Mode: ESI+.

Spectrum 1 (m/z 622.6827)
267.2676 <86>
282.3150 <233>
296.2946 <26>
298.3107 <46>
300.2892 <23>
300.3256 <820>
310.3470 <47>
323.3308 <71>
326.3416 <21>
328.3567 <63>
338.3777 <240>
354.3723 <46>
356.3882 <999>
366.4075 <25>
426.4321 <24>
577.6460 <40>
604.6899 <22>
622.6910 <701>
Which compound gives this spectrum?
No confident match or formula. Elutes at 71.2 min.

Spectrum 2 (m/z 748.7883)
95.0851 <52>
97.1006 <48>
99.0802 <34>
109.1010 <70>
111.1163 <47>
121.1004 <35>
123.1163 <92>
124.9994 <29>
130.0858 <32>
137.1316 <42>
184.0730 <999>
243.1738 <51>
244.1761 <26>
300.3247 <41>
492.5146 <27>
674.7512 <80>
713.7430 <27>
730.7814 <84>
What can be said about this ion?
Fragments with one fitting formula: 123.1163 C9H15+, 109.1010 C8H13+, 95.0851 C7H11+. Elutes at 71.2 min.

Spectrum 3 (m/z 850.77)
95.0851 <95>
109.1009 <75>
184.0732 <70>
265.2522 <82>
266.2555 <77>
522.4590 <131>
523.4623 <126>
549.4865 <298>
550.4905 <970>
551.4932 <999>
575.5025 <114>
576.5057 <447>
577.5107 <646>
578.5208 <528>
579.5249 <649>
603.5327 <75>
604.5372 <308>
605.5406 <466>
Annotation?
Ion formula probably C53H102NO6+. The selected precursor is its M+2 isotope peak. Elutes at 71.4 min.

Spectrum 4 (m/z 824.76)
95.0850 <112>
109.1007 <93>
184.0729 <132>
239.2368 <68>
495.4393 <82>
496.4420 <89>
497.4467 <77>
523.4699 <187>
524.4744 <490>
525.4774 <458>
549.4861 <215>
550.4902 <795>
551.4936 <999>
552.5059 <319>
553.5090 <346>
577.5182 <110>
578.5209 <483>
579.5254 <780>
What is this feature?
Ion formula probably C51H100NO6+. The selected precursor is its M+2 isotope peak. Elutes at 71.4 min.

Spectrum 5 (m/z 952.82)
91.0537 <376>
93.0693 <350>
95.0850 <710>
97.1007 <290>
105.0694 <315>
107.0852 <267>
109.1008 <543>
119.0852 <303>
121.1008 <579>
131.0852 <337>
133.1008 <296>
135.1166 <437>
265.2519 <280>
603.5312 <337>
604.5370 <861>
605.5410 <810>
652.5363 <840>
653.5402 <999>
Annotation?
Ion formula C61H108NO6+; adduct and structure open. The selected precursor is its M+2 isotope peak. Elutes at 71.5 min.

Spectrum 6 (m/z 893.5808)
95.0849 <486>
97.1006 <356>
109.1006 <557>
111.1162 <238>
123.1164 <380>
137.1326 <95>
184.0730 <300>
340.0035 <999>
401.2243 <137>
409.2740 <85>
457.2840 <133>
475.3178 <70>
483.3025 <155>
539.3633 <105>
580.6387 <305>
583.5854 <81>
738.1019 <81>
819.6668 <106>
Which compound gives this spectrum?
Fragments with one fitting formula: 137.1326 C10H17+, 123.1164 C9H15+, 111.1162 C8H15+, 109.1006 C8H13+, 97.1006 C7H13+, 95.0849 C7H11+. Elutes at 71.5 min.

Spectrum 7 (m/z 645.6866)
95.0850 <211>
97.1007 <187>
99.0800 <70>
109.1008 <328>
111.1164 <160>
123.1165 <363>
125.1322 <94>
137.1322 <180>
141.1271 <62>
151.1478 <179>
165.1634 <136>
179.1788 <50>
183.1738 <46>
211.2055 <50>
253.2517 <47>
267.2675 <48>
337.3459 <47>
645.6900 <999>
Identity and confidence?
Fragments with one fitting formula: 165.1634 C12H21+, 151.1478 C11H19+, 141.1271 C9H17O+, 137.1322 C10H17+, 125.1322 C9H17+, 123.1165 C9H15+, 111.1164 C8H15+, 109.1008 C8H13+, 99.0800 C6H11O+, 97.1007 C7H13+, 95.0850 C7H11+. Elutes at 71.5 min.

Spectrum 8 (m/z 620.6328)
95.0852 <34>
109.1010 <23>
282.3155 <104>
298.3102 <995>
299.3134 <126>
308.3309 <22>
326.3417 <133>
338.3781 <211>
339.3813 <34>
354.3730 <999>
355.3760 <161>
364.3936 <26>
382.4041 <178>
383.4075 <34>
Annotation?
Unknown. Elutes at 71.6 min.

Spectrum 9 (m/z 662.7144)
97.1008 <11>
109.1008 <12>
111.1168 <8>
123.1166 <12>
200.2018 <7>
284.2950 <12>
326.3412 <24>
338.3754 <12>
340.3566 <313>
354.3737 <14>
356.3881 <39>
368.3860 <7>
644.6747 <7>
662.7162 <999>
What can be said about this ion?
Unassigned. Elutes at 71.9 min.

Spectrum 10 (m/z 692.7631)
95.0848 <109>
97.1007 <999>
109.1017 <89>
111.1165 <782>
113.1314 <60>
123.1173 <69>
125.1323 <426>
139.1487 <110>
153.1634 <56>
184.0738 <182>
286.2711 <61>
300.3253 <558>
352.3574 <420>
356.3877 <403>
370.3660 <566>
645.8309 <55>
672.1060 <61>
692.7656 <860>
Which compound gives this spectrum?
Reads as inorganic or metal-containing ion. A better scan would help confirm this. Elutes at 72.0 min.

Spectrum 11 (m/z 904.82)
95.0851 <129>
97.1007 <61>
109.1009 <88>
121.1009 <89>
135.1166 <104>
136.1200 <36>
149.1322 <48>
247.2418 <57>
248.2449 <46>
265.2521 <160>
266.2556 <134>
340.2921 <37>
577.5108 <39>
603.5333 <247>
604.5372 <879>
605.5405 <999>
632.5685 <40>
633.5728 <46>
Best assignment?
Fragments with one fitting formula: 135.1166 C10H15+, 121.1009 C9H13+, 109.1009 C8H13+, 97.1007 C7H13+, 95.0851 C7H11+. Elutes at 72.1 min.

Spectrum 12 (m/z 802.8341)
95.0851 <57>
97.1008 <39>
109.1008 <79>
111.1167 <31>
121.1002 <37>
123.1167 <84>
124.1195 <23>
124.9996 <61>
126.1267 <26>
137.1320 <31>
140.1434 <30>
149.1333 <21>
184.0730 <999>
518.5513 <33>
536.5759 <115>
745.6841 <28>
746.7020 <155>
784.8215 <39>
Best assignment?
Fragments with one fitting formula: 123.1167 C9H15+, 109.1008 C8H13+, 95.0851 C7H11+. Elutes at 72.2 min.

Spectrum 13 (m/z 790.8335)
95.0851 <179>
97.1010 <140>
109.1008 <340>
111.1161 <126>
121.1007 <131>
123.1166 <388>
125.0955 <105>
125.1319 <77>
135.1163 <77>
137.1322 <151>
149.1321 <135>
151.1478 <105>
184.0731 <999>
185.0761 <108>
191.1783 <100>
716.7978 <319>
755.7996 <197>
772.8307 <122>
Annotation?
Fragments with one fitting formula: 151.1478 C11H19+, 149.1321 C11H17+, 137.1322 C10H17+, 135.1163 C10H15+, 125.1319 C9H17+, 123.1166 C9H15+, 121.1007 C9H13+, 111.1161 C8H15+, 109.1008 C8H13+, 97.1010 C7H13+, 95.0851 C7H11+. Elutes at 72.3 min.

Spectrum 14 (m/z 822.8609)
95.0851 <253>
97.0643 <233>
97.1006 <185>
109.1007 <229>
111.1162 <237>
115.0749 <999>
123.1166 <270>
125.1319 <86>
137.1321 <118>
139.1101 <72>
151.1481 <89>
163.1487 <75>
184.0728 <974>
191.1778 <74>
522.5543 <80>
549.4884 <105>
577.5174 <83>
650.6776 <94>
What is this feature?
Fragments with one fitting formula: 151.1481 C11H19+, 137.1321 C10H17+, 125.1319 C9H17+, 123.1166 C9H15+, 115.0749 C6H11O2+, 111.1162 C8H15+, 109.1007 C8H13+, 97.1006 C7H13+, 97.0643 C6H9O+, 95.0851 C7H11+. Elutes at 72.3 min.

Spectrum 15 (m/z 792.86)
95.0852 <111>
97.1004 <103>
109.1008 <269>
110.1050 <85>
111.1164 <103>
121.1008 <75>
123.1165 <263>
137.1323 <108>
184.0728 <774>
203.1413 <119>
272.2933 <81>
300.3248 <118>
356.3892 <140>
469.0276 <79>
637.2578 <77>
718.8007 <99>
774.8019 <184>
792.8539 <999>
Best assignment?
Fragments with one fitting formula: 137.1323 C10H17+, 123.1165 C9H15+, 121.1008 C9H13+, 111.1164 C8H15+, 109.1008 C8H13+, 97.1004 C7H13+, 95.0852 C7H11+. Elutes at 72.3 min.

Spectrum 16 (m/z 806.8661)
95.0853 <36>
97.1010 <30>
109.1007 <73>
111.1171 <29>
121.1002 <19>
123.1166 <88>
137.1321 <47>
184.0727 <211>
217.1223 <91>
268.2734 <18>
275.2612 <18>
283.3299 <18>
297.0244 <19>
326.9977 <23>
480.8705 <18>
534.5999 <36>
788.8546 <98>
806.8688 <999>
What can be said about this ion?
Fragments with one fitting formula: 137.1321 C10H17+, 123.1166 C9H15+, 121.1002 C9H13+, 111.1171 C8H15+, 109.1007 C8H13+, 97.1010 C7H13+, 95.0853 C7H11+. Elutes at 72.4 min.

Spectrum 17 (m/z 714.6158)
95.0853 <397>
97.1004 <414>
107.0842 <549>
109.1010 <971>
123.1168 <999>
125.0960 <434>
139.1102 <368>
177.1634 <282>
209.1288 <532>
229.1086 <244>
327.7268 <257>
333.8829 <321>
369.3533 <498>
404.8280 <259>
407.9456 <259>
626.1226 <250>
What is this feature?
Fragments with one fitting formula: 125.0960 C8H13O+, 123.1168 C9H15+, 109.1010 C8H13+, 97.1004 C7H13+, 95.0853 C7H11+. Elutes at 72.4 min.

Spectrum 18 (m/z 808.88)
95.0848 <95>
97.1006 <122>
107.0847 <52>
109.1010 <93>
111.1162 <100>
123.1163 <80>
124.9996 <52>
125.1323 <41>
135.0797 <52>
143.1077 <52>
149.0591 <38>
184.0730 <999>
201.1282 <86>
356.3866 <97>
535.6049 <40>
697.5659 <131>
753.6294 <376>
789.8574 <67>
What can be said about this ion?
Fragments with one fitting formula: 123.1163 C9H15+, 111.1162 C8H15+, 109.1010 C8H13+, 107.0847 C8H11+, 97.1006 C7H13+, 95.0848 C7H11+. Elutes at 72.6 min.

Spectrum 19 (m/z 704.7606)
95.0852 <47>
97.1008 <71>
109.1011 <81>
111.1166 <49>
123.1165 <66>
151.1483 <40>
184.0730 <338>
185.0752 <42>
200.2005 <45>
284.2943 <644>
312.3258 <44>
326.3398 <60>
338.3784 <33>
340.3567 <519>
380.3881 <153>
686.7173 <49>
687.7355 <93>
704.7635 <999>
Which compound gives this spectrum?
Fragments with one fitting formula: 151.1483 C11H19+, 123.1165 C9H15+, 111.1166 C8H15+, 109.1011 C8H13+, 97.1008 C7H13+, 95.0852 C7H11+. Elutes at 72.6 min.

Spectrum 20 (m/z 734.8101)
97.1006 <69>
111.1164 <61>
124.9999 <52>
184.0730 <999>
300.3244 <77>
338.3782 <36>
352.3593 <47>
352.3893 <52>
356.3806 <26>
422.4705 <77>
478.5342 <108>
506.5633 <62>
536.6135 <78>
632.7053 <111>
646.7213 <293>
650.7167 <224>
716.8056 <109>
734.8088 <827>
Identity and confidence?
Fragments with one fitting formula: 111.1164 C8H15+, 97.1006 C7H13+. Elutes at 72.8 min.

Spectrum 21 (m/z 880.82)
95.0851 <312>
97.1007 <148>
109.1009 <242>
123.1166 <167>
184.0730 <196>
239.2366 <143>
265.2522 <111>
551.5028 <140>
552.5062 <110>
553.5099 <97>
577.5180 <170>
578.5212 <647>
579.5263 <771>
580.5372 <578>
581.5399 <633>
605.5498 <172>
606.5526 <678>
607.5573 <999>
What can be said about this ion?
Fragments with one fitting formula: 123.1166 C9H15+, 109.1009 C8H13+, 97.1007 C7H13+, 95.0851 C7H11+. Elutes at 72.8 min.

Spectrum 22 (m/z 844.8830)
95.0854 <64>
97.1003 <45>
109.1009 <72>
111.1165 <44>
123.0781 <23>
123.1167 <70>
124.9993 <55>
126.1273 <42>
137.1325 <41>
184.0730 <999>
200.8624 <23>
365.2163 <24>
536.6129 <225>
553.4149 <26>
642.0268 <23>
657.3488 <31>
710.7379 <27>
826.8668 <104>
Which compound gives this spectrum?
Fragments with one fitting formula: 123.1167 C9H15+, 109.1009 C8H13+, 95.0854 C7H11+. Elutes at 72.9 min.

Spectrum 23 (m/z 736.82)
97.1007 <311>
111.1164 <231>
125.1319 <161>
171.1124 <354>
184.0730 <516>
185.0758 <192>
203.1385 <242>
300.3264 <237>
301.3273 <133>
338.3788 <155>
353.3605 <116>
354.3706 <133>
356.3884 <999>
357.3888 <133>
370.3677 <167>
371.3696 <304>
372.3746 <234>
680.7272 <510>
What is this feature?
Fragments with one fitting formula: 171.1124 C8H15N2O2+, 125.1319 C9H17+, 111.1164 C8H15+, 97.1007 C7H13+. Elutes at 73.0 min.

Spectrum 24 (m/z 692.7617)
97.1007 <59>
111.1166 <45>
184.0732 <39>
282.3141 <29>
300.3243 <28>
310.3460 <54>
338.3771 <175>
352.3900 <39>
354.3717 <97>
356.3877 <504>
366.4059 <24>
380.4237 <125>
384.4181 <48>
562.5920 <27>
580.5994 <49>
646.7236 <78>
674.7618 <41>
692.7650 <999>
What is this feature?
Reads as inorganic or metal-containing ion. A better scan would help confirm this. Elutes at 73.1 min.

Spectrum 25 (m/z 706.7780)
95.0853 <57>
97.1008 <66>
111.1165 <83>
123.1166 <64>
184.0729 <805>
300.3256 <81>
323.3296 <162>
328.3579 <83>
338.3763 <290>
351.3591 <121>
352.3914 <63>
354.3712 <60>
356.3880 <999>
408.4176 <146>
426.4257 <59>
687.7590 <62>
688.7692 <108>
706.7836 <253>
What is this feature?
Fragments with one fitting formula: 123.1166 C9H15+, 111.1165 C8H15+, 97.1008 C7H13+, 95.0853 C7H11+. Elutes at 73.1 min.

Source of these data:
Source: Homo sapiens
Instrument: LTQ Orbitrap Velos
Study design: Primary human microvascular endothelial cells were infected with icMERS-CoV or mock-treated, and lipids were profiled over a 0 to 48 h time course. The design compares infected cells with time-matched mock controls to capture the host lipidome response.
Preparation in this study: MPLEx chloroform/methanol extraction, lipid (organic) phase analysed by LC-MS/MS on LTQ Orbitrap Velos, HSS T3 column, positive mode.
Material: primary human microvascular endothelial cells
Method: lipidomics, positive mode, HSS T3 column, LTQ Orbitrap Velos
Extract: MPLEx chloroform phase (lipids)
Time: 36 h
Treatment: mock infection
Dataset: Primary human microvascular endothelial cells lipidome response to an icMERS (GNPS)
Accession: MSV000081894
